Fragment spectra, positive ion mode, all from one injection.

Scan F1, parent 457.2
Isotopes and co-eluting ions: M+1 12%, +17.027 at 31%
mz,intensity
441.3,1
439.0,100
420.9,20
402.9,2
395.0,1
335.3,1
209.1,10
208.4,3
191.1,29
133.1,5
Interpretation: Tentative composition C22H33O10+. The call may need more than this one scan. RT = 24.2 min Energy setting: 35.

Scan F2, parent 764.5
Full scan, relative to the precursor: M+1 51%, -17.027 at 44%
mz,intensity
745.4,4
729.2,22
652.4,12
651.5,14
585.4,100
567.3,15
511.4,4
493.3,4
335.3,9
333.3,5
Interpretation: Tentative composition C43H75NO8P+. The call may need more than this one scan. RT = 49.6 min Energy setting: 35.

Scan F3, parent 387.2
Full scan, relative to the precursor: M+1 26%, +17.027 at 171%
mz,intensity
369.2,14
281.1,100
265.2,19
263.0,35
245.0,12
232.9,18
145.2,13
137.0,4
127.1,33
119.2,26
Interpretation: Tentative composition C22H27O6+. The call may need more than this one scan. RT = 36.4 min Energy setting: 35.

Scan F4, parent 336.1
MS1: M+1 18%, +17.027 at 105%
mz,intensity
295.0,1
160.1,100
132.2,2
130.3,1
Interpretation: Tentative composition C16H18NO7+. The call may need more than this one scan. RT = 23.4 min Energy setting: 35.

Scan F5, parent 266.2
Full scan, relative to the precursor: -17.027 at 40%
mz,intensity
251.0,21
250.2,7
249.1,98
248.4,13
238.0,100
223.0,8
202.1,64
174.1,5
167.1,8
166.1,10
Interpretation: Tentative composition C13H32NO4+. The call may need more than this one scan. RT = 24.6 min Energy setting: 35.

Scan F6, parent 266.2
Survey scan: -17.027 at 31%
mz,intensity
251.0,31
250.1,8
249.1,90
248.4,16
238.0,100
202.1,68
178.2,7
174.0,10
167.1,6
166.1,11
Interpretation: Tentative composition C13H32NO4+. The call may need more than this one scan. RT = 21.3 min Energy setting: 35.

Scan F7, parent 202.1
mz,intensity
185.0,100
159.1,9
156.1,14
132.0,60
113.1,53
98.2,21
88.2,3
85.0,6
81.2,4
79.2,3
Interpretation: Tentative composition C9H16NO2S+. The call may need more than this one scan. RT = 21.2 min Energy setting: 35.

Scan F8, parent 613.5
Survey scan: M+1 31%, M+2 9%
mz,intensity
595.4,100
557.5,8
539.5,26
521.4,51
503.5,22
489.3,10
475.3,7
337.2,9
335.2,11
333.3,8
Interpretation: Tentative composition C39H65O5+. The call may need more than this one scan. RT = 44.3 min Energy setting: 35.

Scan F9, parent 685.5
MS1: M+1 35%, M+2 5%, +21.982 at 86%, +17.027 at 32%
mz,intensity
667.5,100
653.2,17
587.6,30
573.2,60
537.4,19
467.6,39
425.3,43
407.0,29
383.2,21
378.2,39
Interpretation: Tentative composition C38H70O8P+. This scan alone may not settle the call. RT = 44.2 min Energy setting: 35.

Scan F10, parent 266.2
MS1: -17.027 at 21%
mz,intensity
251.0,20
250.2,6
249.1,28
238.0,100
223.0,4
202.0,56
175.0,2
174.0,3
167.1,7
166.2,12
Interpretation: Tentative composition C13H32NO4+. The call may need more than this one scan. RT = 23.8 min Energy setting: 35.

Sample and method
Study organism: Brassica oleracea var. capitata
Mass spectrometer: LTQ-FT (Thermo Fisher Scientific)
This injection: tissue: leaf; cultivar: Satsukiou; organism: Brassica oleracea var. capitata
Study: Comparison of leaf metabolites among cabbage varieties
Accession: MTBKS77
